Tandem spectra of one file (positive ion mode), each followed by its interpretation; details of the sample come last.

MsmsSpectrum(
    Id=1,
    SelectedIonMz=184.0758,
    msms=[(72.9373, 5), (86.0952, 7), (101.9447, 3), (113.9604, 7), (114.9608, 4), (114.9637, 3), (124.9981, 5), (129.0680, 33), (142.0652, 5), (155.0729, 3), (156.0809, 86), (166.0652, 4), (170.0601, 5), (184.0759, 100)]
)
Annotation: Best ion formula, uncertain: C12H10NO+. Possibly formed in the source. Eluted at 540 s.

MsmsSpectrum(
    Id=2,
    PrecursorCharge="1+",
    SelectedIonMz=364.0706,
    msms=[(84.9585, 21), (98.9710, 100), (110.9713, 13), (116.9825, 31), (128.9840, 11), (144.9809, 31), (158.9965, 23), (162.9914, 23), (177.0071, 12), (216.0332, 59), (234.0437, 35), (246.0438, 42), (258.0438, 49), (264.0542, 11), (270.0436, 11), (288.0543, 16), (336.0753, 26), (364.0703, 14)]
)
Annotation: Reads as metal adduct ion. Estimated probability 0.65. Eluted at 543 s.

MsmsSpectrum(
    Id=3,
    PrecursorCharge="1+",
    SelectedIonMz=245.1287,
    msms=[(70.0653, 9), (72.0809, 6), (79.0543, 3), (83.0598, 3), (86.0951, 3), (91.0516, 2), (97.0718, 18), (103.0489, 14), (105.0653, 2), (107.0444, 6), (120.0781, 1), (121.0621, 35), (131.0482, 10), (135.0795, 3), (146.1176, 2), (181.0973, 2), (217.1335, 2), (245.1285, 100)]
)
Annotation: Low-mass fragments fit 135.0795 C9H11O+, 83.0598 C4H7N2+. No confident formula. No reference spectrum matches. Eluted at 545 s.

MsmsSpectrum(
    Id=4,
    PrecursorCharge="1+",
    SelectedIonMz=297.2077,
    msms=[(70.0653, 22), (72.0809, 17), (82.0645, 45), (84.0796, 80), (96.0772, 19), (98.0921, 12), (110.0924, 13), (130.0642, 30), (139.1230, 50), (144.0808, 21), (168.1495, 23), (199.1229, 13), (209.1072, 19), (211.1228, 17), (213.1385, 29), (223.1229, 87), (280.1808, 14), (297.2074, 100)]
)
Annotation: Low-mass fragments fit 130.0642 C9H8N+, 82.0645 C5H8N+. Possible markers: 130.0642 (indole methylene). No confident formula. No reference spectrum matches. Eluted at 545 s.

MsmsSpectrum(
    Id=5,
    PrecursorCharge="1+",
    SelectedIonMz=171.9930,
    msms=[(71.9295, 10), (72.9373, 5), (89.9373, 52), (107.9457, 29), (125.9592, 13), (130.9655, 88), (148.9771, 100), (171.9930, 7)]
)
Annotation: Reads as inorganic or metal-containing ion. Estimated probability 0.80. Eluted at 545 s.

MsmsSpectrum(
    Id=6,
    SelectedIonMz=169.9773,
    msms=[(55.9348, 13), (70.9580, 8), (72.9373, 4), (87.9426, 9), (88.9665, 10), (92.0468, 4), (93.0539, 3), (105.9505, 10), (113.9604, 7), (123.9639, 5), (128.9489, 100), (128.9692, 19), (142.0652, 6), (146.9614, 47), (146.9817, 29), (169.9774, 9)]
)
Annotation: Reads as inorganic or metal-containing ion. Estimated probability 0.80. Eluted at 546 s.

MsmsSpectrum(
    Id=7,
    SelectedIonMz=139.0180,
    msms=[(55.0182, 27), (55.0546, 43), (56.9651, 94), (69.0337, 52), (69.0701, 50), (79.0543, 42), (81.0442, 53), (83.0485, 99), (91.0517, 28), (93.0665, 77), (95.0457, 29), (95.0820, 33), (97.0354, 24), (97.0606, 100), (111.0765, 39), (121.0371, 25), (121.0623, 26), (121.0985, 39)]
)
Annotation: No confident formula. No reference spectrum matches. Eluted at 546 s.

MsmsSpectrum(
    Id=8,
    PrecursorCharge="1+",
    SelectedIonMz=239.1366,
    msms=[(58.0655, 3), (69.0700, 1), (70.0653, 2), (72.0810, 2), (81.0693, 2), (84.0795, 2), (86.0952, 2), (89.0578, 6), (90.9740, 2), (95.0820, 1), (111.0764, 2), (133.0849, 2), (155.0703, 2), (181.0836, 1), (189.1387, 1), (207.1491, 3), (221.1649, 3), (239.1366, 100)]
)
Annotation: Low-mass fragments fit 133.0849 C6H13O3+, 81.0693 C6H9+. Possible markers: 133.0849 (polyethylene glycol unit). No confident formula. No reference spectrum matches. Eluted at 548 s.

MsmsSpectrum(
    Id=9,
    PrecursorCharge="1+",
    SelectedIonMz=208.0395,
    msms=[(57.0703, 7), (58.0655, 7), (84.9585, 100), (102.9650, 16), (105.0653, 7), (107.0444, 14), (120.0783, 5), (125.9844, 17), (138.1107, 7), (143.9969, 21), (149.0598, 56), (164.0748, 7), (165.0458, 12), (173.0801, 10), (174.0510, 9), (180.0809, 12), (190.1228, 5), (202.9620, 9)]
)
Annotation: Reads as inorganic or metal-containing ion. Estimated probability 0.80. Eluted at 549 s.

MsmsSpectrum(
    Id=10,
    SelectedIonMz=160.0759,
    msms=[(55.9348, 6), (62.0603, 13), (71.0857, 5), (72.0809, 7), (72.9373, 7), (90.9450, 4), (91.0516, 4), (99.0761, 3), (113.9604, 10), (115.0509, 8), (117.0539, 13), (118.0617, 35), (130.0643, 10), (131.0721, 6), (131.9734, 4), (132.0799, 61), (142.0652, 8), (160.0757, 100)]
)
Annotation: Best ion formula, uncertain: C10H10NO+. The call may need more than this one scan. Eluted at 550 s.

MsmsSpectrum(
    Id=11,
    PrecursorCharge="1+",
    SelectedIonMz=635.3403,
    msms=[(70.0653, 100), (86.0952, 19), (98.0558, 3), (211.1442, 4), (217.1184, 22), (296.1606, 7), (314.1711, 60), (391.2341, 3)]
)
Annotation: C30H47N6O9+; most likely C30H46N6O9 as [M+H]+. No structure assigned. Estimated probability 0.79. Eluted at 550 s.
Structure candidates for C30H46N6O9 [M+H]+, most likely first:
CC(C)CC(NC(=O)C1CCCN1C(=O)C1CCC(=O)N1)C(=O)N1CCCC1C(=O)N1CCCC1C(=O)NC(C(=O)O)C(C)O (in silico) (12%)
other (88%)
Peak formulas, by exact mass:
70.0653: C4H8N+
86.0952: C5H12N+
217.1184: C10H13N6+

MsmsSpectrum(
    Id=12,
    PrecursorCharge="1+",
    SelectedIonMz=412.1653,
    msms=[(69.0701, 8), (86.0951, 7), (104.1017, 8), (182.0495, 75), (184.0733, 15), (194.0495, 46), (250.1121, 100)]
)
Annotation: C17H26N5O5S+; most likely C17H25N5O5S as [M+H]+. No structure assigned. Estimated probability 0.87. Eluted at 551 s.
Structure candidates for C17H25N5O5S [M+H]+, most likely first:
CSc1nc(NCC=C(C)C)c2ncn(C3OC(CO)C(O)C(O)C3O)c2n1 (in silico) (21%)
other (79%)
Peak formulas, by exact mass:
69.0701: C5H9+
86.0951: C5H12N+
182.0495: C8H10N2OS+•
184.0733: C4H14N3O3S+
194.0495: C9H10N2OS+•
250.1121: C7H16N5O5+

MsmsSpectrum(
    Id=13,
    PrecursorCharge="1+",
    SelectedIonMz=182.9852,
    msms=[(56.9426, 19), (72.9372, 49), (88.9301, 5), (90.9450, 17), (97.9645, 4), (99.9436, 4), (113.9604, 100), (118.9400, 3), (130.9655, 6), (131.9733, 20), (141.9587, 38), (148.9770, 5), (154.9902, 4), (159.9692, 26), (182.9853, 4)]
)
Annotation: Reads as inorganic or metal-containing ion. Estimated probability 0.80. Eluted at 552 s.

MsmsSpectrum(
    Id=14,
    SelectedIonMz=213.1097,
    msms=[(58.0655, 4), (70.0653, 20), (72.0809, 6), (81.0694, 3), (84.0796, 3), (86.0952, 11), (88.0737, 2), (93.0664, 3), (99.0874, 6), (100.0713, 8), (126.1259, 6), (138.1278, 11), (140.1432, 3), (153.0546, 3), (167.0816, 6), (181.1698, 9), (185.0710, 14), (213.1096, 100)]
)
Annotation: Low-mass fragments fit 81.0694 C6H9+. No confident formula. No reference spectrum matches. Eluted at 552 s.

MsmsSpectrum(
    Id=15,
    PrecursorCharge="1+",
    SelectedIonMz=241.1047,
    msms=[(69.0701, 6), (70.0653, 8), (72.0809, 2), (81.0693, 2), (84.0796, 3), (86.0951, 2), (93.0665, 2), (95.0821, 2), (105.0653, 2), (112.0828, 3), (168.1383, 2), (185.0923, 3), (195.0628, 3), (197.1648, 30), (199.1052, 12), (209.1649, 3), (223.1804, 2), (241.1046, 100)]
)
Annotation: Low-mass fragments fit 105.0653 C3H9N2O2+, 81.0693 C6H9+. No confident formula. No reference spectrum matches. Eluted at 556 s.

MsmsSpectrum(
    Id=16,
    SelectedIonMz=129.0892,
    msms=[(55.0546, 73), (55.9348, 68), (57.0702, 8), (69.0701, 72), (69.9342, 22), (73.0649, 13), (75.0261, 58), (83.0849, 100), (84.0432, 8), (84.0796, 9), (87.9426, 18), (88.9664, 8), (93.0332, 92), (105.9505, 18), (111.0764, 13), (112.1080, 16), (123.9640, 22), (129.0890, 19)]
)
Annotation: Low-mass fragments fit 83.0849 C6H11+. No confident formula. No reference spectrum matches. Eluted at 556 s.

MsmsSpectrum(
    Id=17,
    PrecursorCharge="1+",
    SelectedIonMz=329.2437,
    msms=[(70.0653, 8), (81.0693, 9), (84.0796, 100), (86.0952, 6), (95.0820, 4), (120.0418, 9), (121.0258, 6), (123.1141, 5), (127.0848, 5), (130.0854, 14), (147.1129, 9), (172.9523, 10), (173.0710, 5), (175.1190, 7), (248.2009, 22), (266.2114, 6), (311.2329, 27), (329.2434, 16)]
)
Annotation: Low-mass fragments fit 130.0854 C6H12NO2+, 81.0693 C6H9+. No confident formula. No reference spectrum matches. Eluted at 558 s.

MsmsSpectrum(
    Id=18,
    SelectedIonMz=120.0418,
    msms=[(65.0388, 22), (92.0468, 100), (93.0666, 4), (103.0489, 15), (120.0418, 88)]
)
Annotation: Best ion formula, uncertain: C5H7NNaO+. Estimated probability 0.55. Eluted at 558 s.
Peak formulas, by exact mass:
65.0388: C5H5+ loss of H2NNaO
92.0468: C4H7NNa+ loss of CO
120.0418: C5H7NNaO+ precursor

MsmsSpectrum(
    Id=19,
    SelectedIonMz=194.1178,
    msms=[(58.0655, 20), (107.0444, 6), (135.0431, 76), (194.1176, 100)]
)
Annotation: Tentatively (4-carboxyphenyl)methyl-trimethylazanium, C[N+](C)(C)Cc1ccc(C(=O)O)cc1 (C11H16NO2, [M]+). Estimated probability 0.58. Eluted at 562 s.
Structure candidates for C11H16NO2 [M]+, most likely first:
(4-carboxyphenyl)methyl-trimethylazanium, C[N+](C)(C)Cc1ccc(C(=O)O)cc1 (58%)
(3-carboxyphenyl)methyl-trimethylazanium, C[N+](C)(C)Cc1cccc(C(=O)O)c1 (6%)
other (36%)
Peak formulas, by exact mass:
58.0655: C3H8N+
135.0431: C8H7O2+ loss of C3H9N
194.1176: C11H16NO2+ precursor

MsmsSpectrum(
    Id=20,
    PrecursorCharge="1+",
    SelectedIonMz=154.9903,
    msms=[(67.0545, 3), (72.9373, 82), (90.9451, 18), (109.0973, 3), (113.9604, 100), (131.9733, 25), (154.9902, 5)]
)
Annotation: Reads as inorganic or metal-containing ion. Estimated probability 0.80. Eluted at 562 s.

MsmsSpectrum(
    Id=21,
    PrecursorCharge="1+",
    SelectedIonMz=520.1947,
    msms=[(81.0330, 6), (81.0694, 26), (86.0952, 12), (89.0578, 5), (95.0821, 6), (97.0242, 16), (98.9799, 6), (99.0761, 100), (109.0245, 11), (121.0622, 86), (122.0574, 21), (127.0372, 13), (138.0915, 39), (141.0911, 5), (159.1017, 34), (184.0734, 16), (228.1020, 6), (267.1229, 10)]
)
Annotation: Low-mass fragments fit 81.0694 C6H9+, 81.0330 C5H5O+. No confident formula. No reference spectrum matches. Eluted at 563 s.

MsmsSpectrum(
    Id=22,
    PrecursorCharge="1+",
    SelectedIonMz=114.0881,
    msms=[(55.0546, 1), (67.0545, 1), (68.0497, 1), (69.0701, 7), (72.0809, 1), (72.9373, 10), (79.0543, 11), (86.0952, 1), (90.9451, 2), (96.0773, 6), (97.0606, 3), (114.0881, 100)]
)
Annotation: Precursor loses NH3 to 97.0606, H2O to 96.0773. No confident formula. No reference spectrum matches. Eluted at 563 s.

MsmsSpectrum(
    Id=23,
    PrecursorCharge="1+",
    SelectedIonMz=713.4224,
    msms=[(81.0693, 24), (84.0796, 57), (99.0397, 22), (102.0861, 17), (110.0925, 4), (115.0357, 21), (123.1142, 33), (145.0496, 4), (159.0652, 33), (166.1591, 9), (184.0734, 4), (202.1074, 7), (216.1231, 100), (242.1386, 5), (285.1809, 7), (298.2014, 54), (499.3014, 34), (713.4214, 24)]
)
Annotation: Low-mass fragments fit 159.0652 C8H7N4+, 81.0693 C6H9+. No confident formula. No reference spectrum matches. Eluted at 566 s.

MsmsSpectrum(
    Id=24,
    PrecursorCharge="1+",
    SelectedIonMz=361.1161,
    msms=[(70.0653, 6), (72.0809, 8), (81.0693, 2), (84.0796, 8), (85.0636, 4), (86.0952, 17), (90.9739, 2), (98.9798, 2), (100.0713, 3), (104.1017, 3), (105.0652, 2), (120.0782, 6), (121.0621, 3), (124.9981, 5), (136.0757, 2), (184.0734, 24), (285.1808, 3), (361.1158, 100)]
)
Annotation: Low-mass fragments fit 105.0652 C3H9N2O2+, 81.0693 C6H9+. No confident formula. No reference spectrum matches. Eluted at 568 s.

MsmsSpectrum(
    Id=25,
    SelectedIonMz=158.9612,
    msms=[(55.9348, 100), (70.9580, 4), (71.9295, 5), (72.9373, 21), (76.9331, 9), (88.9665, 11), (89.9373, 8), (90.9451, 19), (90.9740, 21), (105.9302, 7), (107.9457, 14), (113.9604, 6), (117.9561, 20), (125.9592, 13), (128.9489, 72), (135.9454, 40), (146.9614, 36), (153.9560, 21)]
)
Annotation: Reads as inorganic or metal-containing ion. Estimated probability 0.80. Eluted at 569 s.

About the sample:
Organism or sample type: Caenorhabditis elegans
MS platform: Q Exactive HF
Preparation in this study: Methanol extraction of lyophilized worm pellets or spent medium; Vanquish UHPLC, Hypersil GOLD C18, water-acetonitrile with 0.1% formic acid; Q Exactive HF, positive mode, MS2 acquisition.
Run details: material: worm body (endo-metabolome); method: positive ion mode; genotype: cest-33 mutant
Project: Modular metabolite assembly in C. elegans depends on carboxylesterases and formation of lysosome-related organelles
